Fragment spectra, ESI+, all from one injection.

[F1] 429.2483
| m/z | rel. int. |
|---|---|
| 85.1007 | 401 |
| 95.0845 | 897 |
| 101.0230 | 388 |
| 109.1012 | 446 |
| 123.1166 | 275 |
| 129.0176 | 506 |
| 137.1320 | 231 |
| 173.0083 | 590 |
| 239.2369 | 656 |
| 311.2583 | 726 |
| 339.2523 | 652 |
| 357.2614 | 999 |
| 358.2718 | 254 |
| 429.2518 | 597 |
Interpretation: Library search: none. Ranked ion formulas (unconfirmed): C22H37O8+ (79% of fragment height). Low-mass fragments fit 109.1012 C8H13+, 101.0230 C4H5O3+, 85.1007 C6H13+. Retention 7.5 min.

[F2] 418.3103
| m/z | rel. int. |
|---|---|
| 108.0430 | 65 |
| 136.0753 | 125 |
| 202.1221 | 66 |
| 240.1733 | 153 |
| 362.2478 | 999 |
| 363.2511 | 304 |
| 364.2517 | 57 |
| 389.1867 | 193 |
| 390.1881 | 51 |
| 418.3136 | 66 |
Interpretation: Best ion formula, uncertain: C29H40NO+. Estimated probability 0.71. Retention 7.8 min.

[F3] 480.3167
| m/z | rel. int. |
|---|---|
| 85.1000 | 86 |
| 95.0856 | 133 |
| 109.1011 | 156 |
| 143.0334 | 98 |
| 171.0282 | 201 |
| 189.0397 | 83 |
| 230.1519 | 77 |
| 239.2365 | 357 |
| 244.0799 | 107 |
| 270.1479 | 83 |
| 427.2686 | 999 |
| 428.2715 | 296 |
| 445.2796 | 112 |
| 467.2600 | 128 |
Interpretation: Best ion formula, uncertain: C23H46NO9+. The call may need more than this one scan. Estimated probability 0.72. Retention 8.1 min.

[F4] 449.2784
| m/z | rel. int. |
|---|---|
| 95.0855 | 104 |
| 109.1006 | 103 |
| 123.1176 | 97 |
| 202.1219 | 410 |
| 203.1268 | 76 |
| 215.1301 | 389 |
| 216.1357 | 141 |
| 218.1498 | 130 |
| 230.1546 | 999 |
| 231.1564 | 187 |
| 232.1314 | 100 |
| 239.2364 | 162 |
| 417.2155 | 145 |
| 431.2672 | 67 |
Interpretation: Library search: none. No confident formula. Low-mass fragments fit 123.1176 C9H15+, 109.1006 C8H13+, 95.0855 C7H11+. Retention 7.8 min.

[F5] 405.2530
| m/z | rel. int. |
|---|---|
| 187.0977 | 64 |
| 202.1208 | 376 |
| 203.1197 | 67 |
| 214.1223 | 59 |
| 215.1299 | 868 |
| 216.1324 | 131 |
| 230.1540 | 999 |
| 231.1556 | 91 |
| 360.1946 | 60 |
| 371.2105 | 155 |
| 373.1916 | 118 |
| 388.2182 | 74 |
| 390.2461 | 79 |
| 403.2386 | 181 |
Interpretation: Best ion formula, uncertain: C26H33N2O2+. Estimated probability 0.59. Retention 7.7 min.

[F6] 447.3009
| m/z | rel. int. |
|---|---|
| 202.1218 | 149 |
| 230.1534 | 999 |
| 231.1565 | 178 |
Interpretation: Likely formula C29H38N2O2 ([M+H]+, ion C29H39N2O2+). Estimated probability 0.75. Retention 7.5 min.

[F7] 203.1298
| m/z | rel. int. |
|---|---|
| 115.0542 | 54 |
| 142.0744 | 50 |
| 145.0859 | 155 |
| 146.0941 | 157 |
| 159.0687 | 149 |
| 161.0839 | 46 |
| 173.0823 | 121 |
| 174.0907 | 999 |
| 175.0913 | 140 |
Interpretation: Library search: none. Ranked ion formulas (unconfirmed): C11H15N4+ (44% of fragment height). Retention 7.7 min.

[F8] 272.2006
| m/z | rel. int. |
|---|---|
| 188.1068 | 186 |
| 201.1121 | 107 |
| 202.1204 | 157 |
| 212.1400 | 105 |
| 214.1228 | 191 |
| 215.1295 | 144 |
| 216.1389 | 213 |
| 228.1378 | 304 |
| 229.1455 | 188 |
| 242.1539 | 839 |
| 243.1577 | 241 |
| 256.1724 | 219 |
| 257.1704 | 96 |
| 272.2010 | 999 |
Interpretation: Best ion formula, uncertain: C18H26NO+. Estimated probability 0.63. Retention 8.0 min.

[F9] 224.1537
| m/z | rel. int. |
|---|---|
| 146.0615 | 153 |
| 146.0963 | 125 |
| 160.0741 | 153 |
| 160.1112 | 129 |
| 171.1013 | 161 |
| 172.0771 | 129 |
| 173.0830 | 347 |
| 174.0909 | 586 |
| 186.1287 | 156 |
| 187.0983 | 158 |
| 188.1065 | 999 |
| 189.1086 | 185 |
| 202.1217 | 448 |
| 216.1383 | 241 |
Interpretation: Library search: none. No confident formula. Retention 7.7 min.

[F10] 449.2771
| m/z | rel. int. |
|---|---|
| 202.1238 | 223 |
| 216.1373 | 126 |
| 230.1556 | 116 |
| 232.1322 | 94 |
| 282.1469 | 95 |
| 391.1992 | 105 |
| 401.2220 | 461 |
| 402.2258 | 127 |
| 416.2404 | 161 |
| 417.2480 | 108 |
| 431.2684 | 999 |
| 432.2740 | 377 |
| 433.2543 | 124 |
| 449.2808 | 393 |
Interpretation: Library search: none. Ranked ion formulas (unconfirmed): C28H37N2O3+ (82% of fragment height). If right, neutral C28H36N2O3, [M+H]+. Losses from the precursor: CH4O to 417.2480. Retention 7.9 min.

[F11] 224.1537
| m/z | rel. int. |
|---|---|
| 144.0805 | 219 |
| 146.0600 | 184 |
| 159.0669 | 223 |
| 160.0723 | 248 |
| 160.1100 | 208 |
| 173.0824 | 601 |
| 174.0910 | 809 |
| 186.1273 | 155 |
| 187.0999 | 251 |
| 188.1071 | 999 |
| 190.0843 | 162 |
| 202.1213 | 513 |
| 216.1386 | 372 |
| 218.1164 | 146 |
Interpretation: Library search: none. No confident formula. Retention 7.7 min.

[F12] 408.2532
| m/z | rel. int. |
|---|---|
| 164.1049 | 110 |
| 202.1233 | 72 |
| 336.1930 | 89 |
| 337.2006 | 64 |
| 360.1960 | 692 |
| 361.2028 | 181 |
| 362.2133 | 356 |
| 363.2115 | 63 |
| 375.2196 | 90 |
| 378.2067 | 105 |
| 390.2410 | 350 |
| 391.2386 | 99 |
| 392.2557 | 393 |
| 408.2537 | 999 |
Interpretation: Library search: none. No confident formula. Losses from the precursor: H2O to 390.2410. Retention 7.6 min.

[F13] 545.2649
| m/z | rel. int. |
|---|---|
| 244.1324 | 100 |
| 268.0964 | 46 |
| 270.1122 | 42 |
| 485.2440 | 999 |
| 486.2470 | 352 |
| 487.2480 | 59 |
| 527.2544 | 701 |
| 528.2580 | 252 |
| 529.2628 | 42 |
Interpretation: Best ion formula, uncertain: C32H37N2O6+. Estimated probability 0.67. Retention 7.5 min.

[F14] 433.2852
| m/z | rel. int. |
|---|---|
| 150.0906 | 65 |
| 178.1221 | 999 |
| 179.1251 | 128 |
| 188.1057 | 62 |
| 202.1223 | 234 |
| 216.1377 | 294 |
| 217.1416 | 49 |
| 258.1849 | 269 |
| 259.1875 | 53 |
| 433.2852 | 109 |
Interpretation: Best ion formula, uncertain: C28H37N2O2+. Estimated probability 0.51. Retention 7.6 min.

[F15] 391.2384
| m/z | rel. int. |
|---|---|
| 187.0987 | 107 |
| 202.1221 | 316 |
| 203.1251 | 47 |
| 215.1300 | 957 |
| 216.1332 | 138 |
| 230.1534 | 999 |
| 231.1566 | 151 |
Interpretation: Best ion formula, uncertain: C25H31N2O2+. Estimated probability 0.51. Retention 7.6 min.

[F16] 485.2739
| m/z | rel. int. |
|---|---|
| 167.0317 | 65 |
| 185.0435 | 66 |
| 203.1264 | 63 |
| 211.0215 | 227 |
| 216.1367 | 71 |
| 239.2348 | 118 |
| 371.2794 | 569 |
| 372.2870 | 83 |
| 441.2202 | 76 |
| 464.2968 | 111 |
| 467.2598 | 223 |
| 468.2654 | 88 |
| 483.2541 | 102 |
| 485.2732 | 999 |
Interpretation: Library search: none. Ranked ion formulas (unconfirmed): C26H37N4O5+ (86% of fragment height). Losses from the precursor: H2O to 467.2598. Retention 8.1 min.

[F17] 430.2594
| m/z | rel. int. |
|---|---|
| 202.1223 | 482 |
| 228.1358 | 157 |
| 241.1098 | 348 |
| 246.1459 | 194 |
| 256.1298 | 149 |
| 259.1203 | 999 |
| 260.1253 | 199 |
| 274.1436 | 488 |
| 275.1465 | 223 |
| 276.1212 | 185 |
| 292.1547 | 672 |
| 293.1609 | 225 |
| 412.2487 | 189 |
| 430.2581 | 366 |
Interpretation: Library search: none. Ranked ion formulas (unconfirmed): C25H36NO5+ (92% of fragment height). Losses from the precursor: H2O to 412.2487. Retention 7.3 min.

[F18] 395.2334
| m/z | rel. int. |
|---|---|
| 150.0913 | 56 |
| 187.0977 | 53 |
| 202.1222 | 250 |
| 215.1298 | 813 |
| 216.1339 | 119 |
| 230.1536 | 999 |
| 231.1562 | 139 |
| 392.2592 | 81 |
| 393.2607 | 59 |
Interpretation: Best ion formula, uncertain: C24H31N2O3+. Estimated probability 0.51. Retention 7.4 min.

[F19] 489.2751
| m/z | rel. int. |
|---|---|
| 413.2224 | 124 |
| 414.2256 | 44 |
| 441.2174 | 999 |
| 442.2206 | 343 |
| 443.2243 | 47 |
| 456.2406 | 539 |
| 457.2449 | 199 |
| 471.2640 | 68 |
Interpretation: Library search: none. Ranked ion formulas (unconfirmed): C30H37N2O4+ (95% of fragment height). Retention 7.9 min.

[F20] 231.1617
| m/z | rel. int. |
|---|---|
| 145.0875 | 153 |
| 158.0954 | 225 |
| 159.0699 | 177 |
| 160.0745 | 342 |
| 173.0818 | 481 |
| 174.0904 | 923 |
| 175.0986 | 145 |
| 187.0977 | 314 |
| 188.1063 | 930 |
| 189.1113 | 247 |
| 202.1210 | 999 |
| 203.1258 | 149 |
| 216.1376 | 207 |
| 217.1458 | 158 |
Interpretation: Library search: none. No confident formula. Losses from the precursor: C4H8 to 175.0986. Retention 7.9 min.

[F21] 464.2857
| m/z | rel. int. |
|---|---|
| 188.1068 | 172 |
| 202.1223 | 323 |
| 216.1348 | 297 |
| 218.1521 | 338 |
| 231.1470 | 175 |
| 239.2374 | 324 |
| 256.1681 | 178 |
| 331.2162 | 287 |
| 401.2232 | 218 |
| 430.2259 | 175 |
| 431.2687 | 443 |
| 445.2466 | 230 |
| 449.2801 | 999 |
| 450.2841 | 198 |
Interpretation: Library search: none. No confident formula. Retention 7.6 min.

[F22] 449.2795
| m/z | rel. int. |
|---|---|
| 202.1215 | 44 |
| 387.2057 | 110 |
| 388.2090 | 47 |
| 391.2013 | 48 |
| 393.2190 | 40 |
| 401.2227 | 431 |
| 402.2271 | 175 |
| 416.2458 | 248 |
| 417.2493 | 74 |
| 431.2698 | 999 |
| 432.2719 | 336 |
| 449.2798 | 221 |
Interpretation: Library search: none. Ranked ion formulas (unconfirmed): C28H37N2O3+ (80% of fragment height). If right, neutral C28H36N2O3, [M+H]+. Losses from the precursor: H2O to 431.2698. Retention 8.0 min.

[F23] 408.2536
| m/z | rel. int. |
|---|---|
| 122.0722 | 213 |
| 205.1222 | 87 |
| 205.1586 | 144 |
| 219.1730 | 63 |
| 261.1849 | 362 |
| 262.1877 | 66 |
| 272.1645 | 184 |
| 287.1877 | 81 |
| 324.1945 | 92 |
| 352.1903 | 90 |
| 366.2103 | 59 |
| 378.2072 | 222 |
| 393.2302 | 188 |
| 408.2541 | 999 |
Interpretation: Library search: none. Ranked ion formulas (unconfirmed): C26H34NO3+ (88% of fragment height). Losses from the precursor: C4H8 to 352.1903. Retention 7.8 min.

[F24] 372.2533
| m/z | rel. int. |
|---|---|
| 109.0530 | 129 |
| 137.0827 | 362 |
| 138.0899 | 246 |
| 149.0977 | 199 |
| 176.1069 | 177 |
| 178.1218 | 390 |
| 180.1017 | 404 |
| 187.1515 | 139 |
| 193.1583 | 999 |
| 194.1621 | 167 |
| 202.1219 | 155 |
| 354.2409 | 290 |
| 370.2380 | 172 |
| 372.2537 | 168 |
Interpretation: Best ion formula, uncertain: C23H34NO3+. This ion alone may not settle the call. Estimated probability 0.55. Retention 7.4 min.

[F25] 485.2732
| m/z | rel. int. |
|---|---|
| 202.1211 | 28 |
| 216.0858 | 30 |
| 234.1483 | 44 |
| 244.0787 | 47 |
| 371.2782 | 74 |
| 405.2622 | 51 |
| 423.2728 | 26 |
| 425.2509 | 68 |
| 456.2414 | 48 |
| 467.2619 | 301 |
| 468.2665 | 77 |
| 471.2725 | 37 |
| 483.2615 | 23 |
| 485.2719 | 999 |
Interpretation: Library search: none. Ranked ion formulas (unconfirmed): C24H38N4NaO5+ (93% of fragment height). Losses from the precursor: H2O to 467.2619, C2H4O2 to 425.2509. Retention 8.1 min.

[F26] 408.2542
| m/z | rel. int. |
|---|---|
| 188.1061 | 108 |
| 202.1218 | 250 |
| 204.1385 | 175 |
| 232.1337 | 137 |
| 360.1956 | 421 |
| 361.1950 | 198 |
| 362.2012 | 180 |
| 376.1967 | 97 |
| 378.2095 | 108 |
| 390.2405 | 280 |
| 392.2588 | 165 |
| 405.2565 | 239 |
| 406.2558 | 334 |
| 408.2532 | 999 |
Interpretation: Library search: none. No confident formula. Losses from the precursor: H2O to 390.2405. Retention 7.6 min.

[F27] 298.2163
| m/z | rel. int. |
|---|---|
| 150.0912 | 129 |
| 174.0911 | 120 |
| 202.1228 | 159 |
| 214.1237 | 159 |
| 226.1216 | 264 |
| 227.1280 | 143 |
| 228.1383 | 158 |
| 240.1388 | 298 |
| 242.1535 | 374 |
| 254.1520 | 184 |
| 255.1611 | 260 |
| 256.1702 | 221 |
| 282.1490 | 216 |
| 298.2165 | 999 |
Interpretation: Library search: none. Ranked ion formulas (unconfirmed): C20H28NO+ (85% of fragment height). If right, neutral C20H27NO, [M+H]+. Losses from the precursor: C3H6 to 256.1702, C4H8 to 242.1535. Retention 7.3 min.

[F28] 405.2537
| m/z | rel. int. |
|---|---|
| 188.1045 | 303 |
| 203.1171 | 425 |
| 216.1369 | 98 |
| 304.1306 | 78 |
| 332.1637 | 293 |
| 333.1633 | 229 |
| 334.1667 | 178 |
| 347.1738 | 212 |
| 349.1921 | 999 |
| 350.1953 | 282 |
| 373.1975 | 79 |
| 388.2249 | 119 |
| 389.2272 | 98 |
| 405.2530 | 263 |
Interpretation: Best ion formula, uncertain: C26H33N2O2+. Estimated probability 0.64. Retention 7.9 min.
Chance of each structure for C26H32N2O2 [M+H]+: CCOc1ccc2c(c1)C(C)=CC(C)(C)N2c1cc(O)cc2c1NC(C)(C)C=C2C (16%); not listed (84%)

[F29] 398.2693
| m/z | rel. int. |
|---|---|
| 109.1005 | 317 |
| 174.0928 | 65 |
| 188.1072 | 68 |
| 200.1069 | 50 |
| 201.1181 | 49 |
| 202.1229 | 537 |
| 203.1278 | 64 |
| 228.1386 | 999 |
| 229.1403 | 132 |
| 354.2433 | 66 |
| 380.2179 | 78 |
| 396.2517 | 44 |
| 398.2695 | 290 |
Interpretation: Likely formula C25H35NO3 ([M+H]+, ion C25H36NO3+). Estimated probability 0.74. Retention 7.4 min.
Chance of each structure for C25H35NO3 [M+H]+: COC(=O)C1(C)CCCC2(C)C1CCC13C=C(C(C)C)C(CC21)C1C=NC(=O)C13 (in silico) (15%); not listed (85%)

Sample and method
Source given for the study: food metagenome
Acquired on: maXis
This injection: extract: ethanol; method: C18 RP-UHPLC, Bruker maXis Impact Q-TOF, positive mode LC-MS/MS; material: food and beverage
Data set: Global Foodomics dataset 3500
Accession: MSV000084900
